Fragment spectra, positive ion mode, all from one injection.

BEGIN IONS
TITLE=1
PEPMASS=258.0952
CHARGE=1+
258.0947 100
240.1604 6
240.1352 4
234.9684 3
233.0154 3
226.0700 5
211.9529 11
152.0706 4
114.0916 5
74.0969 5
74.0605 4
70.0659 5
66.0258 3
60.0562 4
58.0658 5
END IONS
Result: The ion is C9H17NNaO6+. This ion alone may not settle the call. Eluted at 0.8 min.

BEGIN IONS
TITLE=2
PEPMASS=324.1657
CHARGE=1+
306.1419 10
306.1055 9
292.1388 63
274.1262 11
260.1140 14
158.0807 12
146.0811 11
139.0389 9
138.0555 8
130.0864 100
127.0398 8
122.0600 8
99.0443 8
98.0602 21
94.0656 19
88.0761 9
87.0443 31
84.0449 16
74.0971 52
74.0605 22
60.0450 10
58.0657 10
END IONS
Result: C13H26NO8+; most likely C13H25NO8 as [M+H]+. No structure assigned. This scan alone may not settle the call. Estimated probability 0.88. Eluted at 0.8 min.
Assigned peaks: 58.0657 = C3H8N+ | 60.0450 = C2H6NO+ | 74.0605 = C3H8NO+ | 74.0971 = C4H12N+ | 84.0449 = C4H6NO+ | 87.0443 = C4H7O2+ | 88.0761 = C4H10NO+ | 94.0656 = C6H8N+ | 98.0602 = C5H8NO+ | 99.0443 = C5H7O2+ | 122.0600 = C7H8NO+ | 127.0398 = C6H7O3+ | 130.0864 = C6H12NO2+ | 138.0555 = C7H8NO2+ | 139.0389 = C7H7O3+ | 146.0811 = C6H12NO3+ | 260.1140 = C11H18NO6+

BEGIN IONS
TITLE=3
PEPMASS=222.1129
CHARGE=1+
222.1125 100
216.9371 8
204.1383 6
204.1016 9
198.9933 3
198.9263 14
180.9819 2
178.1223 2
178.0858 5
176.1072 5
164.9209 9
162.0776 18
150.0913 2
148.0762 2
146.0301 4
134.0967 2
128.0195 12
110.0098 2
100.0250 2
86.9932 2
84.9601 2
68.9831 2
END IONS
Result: Mass differences fit CH2O2 to 176.1072. Low-mass fragments fit 150.0913 C9H12NO+, 134.0967 C9H12N+. Formula: undetermined. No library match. Eluted at 0.9 min.

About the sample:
Source given for the study: environmental samples
MS platform: Q Exactive HF
Study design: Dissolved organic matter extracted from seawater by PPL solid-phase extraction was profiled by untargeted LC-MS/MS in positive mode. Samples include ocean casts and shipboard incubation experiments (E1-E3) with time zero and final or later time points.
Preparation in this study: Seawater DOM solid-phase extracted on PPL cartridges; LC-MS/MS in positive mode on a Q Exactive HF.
Method: LC-MS/MS positive mode, Q Exactive HF
Setting: incubation experiment E3
Extract: PPL solid-phase extraction
Material: seawater dissolved organic matter
Dataset: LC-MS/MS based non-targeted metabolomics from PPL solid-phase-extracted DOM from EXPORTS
Keywords: DOM, LC-MS/MS
